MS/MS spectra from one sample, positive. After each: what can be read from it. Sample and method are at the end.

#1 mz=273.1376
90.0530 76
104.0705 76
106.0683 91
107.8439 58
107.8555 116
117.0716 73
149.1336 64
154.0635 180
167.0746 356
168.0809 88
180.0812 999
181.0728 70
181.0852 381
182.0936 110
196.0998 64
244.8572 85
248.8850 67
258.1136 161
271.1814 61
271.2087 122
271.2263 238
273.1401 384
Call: Tentative composition C19H17N2+. RT = 698 s

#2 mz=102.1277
46.0660 55 C2H8N+ (C4H8 lost)
47.9524 9
57.9588 10
58.0299 10
58.0659 277 C3H8N+ (C3H8 lost)
59.0604 187
60.0423 13
60.0653 12
72.0807 77 C4H10N+ (C2H6 lost)
74.0963 224 C4H12N+ (C2H4 lost)
75.0995 10
90.0225 44
100.0751 10
102.1278 999 C6H16N+ (precursor)
Call: Tentative composition C6H16N+. This spectrum alone may not be enough to confirm it. Estimated probability 0.74. RT = 700 s.
Chance of each structure for C6H15N [M+H]+: 52% Triethylamine, CCN(CC)CC; 48% something else

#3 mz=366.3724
57.0706 181 C4H9+
69.0698 192 C5H9+
81.0700 166 C6H9+
83.0862 342 C6H11+
93.0699 198 C7H9+
95.0870 254
97.0641 146 C6H9O+
97.1015 411 C7H13+
100.0762 190 C5H10NO+
107.0861 164 C8H11+
111.1173 183 C8H15+
114.0911 342 C6H12NO+
121.1005 254 C9H13+
125.0965 134 C8H13O+
128.1051 250
135.1225 228
139.1095 125
149.1332 129 C11H17+
311.1755 155
349.3450 289 C24H45O+ (NH3 lost)
349.3547 235
366.3737 999 C24H48NO+ (precursor)
Call: Probably FA 24:1 amide, C24H47NO, as [M+H]+. Estimated probability 0.71. RT = 711 s

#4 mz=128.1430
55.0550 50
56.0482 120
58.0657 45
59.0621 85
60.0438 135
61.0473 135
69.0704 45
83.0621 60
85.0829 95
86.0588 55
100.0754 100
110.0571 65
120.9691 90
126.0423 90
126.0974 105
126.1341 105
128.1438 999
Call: C8H18N+; most likely C8H17N as [M+H]+. No structure assigned. RT = 714 s

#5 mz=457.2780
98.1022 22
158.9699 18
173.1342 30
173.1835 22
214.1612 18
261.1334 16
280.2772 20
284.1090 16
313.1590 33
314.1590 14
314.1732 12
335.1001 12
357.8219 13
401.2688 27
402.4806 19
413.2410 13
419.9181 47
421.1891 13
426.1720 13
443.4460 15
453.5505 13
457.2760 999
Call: Tentative composition C22H42NaO8+. Another ion of the same compound would help confirm this. RT = 715 s

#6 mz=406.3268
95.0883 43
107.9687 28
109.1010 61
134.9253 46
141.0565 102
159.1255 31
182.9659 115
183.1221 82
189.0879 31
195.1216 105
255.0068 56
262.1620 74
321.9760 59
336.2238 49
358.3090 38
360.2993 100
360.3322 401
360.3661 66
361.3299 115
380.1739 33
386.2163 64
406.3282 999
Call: Tentative composition C23H45NNaO3+. This scan alone may not settle the call. RT = 722 s

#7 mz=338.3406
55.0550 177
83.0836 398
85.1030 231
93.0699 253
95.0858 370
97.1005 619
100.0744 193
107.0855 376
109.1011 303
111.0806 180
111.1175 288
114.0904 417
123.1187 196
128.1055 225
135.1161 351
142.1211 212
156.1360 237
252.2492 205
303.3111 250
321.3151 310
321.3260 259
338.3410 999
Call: Composition C22H44NO+; not identified further. RT = 729 s

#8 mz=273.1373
77.0363 52
79.0555 78
106.0666 109
107.0725 42
130.0629 49
132.0866 65
154.0692 52
166.0692 100
167.0731 423 C12H9N+•
168.0764 94
177.0973 55
180.0803 999 C13H10N+ (C6H7N lost)
181.0863 465
182.0871 77
182.0950 136
232.0846 38
247.1301 58
256.0910 43
256.1100 43
257.1184 41
258.1112 49
271.2759 43
Call: C19H17N2+; most likely C19H16N2 as [M+H]+. No structure assigned. This scan alone may not settle the call. Estimated probability 0.76. RT = 731 s

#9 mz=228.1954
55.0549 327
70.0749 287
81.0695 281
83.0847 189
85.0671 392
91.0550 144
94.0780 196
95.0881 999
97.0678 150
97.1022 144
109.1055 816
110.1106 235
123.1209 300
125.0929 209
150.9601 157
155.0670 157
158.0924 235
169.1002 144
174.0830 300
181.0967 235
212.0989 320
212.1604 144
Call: Composition C13H26NO2+; not identified further. Much of the strong signal is not assigned to this ion. RT = 732 s

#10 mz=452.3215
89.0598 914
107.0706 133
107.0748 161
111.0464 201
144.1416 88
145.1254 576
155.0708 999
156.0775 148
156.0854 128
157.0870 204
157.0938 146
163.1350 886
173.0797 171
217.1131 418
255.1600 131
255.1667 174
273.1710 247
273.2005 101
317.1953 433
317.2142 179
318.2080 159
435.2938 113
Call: Composition C22H46NO8+; not identified further. RT = 734 s

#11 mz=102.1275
46.0653 108 C2H8N+ (C4H8 lost)
58.0650 490 C3H8N+ (C3H8 lost)
59.0599 156
59.0691 20
72.0818 38
74.0971 171 C4H12N+ (C2H4 lost)
102.1280 999 C6H16N+ (precursor)
Call: Likely Triethylamine, CCN(CC)CC (C6H15N, [M+H]+). Class: Organonitrogen compounds. Estimated probability 0.82. RT = 735 s.
Chance of each structure for C6H15N [M+H]+: 82% Triethylamine, CCN(CC)CC; 18% something else

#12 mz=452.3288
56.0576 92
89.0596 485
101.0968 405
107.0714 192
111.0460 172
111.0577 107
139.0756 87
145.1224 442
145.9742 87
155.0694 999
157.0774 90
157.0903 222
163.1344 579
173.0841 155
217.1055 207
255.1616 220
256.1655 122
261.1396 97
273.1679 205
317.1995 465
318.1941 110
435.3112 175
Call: Fragments with one fitting formula: 145.1224 C8H17O2+, 101.0968 C6H13O+, 89.0596 C4H9O2+. Possible markers: 89.0596 (polyethylene glycol unit). RT = 738 s

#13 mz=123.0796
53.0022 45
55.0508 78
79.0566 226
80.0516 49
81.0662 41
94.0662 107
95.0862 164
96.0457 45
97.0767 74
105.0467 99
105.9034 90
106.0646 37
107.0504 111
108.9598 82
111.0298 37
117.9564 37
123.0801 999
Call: Composition C8H11O+; not identified further. This scan alone may not settle the call. RT = 744 s

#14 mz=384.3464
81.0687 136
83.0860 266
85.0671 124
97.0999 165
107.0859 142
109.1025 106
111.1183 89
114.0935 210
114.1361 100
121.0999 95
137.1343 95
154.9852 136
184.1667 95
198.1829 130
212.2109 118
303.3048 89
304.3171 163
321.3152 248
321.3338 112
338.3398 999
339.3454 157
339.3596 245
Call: Composition C23H46NO3+; not identified further. RT = 744 s

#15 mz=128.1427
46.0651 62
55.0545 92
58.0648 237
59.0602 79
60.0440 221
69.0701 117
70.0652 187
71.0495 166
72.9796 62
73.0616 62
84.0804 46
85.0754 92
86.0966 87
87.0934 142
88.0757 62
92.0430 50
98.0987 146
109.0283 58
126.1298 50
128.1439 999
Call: Tentative composition C8H18N+. RT = 751 s

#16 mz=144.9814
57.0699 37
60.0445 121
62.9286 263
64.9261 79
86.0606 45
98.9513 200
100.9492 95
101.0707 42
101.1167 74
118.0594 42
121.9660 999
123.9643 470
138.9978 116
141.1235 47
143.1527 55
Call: Reads as inorganic or metal-containing ion. Estimated probability 0.80. RT = 751 s

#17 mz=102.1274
46.0658 86 C2H8N+ (C4H8 lost)
58.0650 512 C3H8N+ (C3H8 lost)
59.0604 216
72.0808 36 C4H10N+ (C2H6 lost)
74.0966 173 C4H12N+ (C2H4 lost)
102.1278 999 C6H16N+ (precursor)
Call: Likely Triethylamine, CCN(CC)CC (C6H15N, [M+H]+). Class: Organonitrogen compounds. Estimated probability 0.82. RT = 761 s.
Chance of each structure for C6H15N [M+H]+: 82% Triethylamine, CCN(CC)CC; 18% something else

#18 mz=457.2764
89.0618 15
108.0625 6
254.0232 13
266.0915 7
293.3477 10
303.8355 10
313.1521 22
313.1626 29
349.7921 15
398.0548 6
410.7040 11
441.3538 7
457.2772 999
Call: Tentative composition C22H42NaO8+. This scan alone may not settle the call. RT = 763 s

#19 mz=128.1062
46.0648 166 C2H8N+ (C5H6O lost)
55.0461 83
55.0541 425 C4H7+ (C3H7NO lost)
58.0646 999 C3H8N+ (C4H6O lost)
59.0592 92
59.0678 117
60.0439 708 C2H6NO+ (C5H8 lost)
69.0385 141
69.0699 433 C5H9+ (C2H5NO lost)
70.0657 125 C4H8N+ (C3H6O lost)
72.0432 133
82.0643 75 C5H8N+ (C2H6O lost)
83.0851 133 C6H11+ (CH3NO lost)
92.0505 75
98.0958 117 C6H12N+ (CH2O lost)
100.0373 83
100.0745 241
122.9562 75
123.0126 92
126.1271 75
128.1053 516
Call: C7H14NO+; most likely C7H13NO as [M+H]+. No structure assigned. Estimated probability 0.82. RT = 763 s

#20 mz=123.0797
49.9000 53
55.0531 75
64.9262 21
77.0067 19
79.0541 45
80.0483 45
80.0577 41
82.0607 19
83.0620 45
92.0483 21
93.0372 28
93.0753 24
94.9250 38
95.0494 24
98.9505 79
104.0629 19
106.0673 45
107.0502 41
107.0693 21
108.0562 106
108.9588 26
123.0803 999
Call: Tentative composition C8H11O+. RT = 764 s

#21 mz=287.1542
95.0774 45
95.0823 42
98.1023 31
118.0689 64
166.0743 61
168.0737 38
171.1150 45
180.0809 999 C13H10N+ (C7H9N lost)
180.1062 35
181.0879 513 C13H11N+•
181.9058 64
182.0294 35
184.1119 54 C13H14N+ (C7H5N lost)
194.0930 47
198.1206 42
212.8790 31
248.9047 99
258.8838 31
271.1198 40
283.1200 38
287.1541 146 C20H19N2+ (precursor)
Call: C20H19N2+; most likely C20H18N2 as [M+H]+. No structure assigned. This scan alone may not settle the call. Estimated probability 0.74. RT = 769 s

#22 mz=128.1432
55.0534 134 C4H7+ (C4H11N lost)
56.0495 67 C3H6N+ (C5H12 lost)
58.0654 320 C3H8N+ (C5H10 lost)
60.0439 59
60.0633 34
67.0429 21
69.0672 44
70.0639 38
82.0473 19
82.0653 31
83.0854 48 C6H11+ (C2H7N lost)
84.0825 40
85.0765 29
87.0942 33
88.0778 25
95.0476 17
95.0611 109
98.0949 75
108.0837 17
120.9456 38
128.1428 999 C8H18N+ (precursor)
Call: C8H18N+; most likely C8H17N as [M+H]+. No structure assigned. This scan alone may not settle the call. Estimated probability 0.89. RT = 774 s

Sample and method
Sample origin: Dictyotales
Acquired on: UHPLC-ESI-MS qTof
Preparation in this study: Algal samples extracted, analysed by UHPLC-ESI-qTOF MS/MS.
Study design: Metabolomic profiles of a worldwide collection of brown algae of the order Dictyotales were acquired to link chemistry to phylogeny and environment. Runs are individual algal specimens plus methanol blanks.
Project: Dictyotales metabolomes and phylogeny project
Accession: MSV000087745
